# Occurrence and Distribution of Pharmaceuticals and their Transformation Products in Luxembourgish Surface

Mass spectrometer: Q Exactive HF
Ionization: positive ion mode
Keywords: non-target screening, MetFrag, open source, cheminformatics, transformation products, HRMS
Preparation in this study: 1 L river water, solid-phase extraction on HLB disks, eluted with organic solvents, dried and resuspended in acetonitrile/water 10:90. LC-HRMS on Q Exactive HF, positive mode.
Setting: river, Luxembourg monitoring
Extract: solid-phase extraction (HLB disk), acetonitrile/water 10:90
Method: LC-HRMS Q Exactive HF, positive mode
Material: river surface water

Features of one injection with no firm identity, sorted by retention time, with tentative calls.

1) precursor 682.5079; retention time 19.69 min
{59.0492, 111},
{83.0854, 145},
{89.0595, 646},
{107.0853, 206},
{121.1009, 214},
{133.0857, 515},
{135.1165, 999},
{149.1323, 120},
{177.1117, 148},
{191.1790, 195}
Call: Candidate ion formulas, none certain: C35H72NO11+ 0.37. Small ions: 149.1323 C11H17+, 135.1165 C10H15+, 133.0857 C6H13O3+, 121.1009 C9H13+, 107.0853 C8H11+, 89.0595 C4H9O2+, 83.0854 C6H11+, 59.0492 C3H7O+. Often a marker: 133.0857 (polyethylene glycol unit), 89.0595 (polyethylene glycol unit); isomers are possible.

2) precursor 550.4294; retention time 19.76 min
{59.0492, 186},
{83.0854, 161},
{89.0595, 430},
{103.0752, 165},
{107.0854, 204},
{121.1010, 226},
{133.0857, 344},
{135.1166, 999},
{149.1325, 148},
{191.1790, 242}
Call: Candidate ion formulas, none certain: C29H60NO8+ 0.70. Top candidate: [M+NH4]+ of C29H56O8. Assuming C29H60NO8+: main product ions: 191.1790 C14H23+, 149.1325 C11H17+, 135.1166 C10H15+, 121.1010 C9H13+, 107.0854 C8H11+, 103.0752 C5H11O2+, 83.0854 C6H11+, 59.0492 C3H7O+.

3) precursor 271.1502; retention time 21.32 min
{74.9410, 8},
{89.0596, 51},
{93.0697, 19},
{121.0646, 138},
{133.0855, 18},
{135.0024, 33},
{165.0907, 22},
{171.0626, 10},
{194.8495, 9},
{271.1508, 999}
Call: Small ions: 133.0855 C6H13O3+, 93.0697 C7H9+, 89.0596 C4H9O2+. Often a marker: 89.0596 (polyethylene glycol unit); isomers are possible.

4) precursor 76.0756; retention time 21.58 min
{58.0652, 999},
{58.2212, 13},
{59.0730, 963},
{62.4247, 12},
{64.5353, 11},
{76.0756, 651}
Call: Likely Trimethylamine N-oxide, C[N+](C)(C)[O-] or a close isomer (C3H9NO, [M+H]+). Class: Organonitrogen compounds.
Assigned peaks: 58.0652 C3H8N+; 76.0756 precursor
Structure candidates for C3H9NO [M+H]+, most likely first: Trimethylamine N-oxide, C[N+](C)(C)[O-], p=0.45; something else, p=0.55

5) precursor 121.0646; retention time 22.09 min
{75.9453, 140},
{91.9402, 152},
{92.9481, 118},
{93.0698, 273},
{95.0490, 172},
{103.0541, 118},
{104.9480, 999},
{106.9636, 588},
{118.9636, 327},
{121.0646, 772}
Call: Tentative composition C8H9O+. Much of the strong signal is not assigned to this ion.

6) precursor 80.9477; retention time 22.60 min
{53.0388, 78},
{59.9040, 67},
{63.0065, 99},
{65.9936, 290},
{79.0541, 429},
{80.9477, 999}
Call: No confident match or formula.

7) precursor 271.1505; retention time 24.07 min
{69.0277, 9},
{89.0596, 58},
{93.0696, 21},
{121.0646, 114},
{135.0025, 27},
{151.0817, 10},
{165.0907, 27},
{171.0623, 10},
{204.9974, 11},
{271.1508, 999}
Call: Small ions: 93.0696 C7H9+, 89.0596 C4H9O2+. Often a marker: 89.0596 (polyethylene glycol unit); isomers are possible.

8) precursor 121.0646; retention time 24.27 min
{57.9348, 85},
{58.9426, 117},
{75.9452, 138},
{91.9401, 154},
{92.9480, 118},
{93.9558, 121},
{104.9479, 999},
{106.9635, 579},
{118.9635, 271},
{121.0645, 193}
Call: Tentative composition C8H9O+. Much of the strong signal is not assigned to this ion.

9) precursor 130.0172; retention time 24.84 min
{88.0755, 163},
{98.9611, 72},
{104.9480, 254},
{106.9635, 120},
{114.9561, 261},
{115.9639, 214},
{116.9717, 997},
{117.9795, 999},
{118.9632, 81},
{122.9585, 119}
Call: Reads as inorganic or metal-containing ion.

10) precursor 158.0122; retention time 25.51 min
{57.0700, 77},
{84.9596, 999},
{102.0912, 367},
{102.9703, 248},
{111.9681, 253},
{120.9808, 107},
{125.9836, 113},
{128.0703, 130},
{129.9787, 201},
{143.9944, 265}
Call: Not annotated.

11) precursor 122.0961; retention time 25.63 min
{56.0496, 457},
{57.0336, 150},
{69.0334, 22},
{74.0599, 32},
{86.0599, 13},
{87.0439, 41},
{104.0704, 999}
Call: Composition C8H12N+; not identified further.

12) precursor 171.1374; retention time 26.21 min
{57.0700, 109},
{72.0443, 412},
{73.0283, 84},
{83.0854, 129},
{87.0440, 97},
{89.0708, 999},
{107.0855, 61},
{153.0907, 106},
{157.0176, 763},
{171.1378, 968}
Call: Ion C10H19O2+, likely [M+H]+ of C10H18O2; structure open.

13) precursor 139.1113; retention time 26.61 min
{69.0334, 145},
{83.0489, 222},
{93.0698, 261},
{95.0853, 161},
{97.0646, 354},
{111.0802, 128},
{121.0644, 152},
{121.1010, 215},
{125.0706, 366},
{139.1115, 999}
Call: Composition C9H15O+; not identified further.
Assigned peaks: 69.0334 C4H5O+; 83.0489 C5H7O+; 93.0698 C7H9+; 95.0853 C7H11+; 97.0646 C6H9O+; 111.0802 C7H11O+; 121.1010 C9H13+; 139.1115 precursor

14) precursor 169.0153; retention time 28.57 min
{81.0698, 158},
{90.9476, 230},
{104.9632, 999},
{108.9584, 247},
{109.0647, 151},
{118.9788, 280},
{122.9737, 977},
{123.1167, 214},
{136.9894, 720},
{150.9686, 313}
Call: Likely iron adduct ion: FeC3H13O4+.
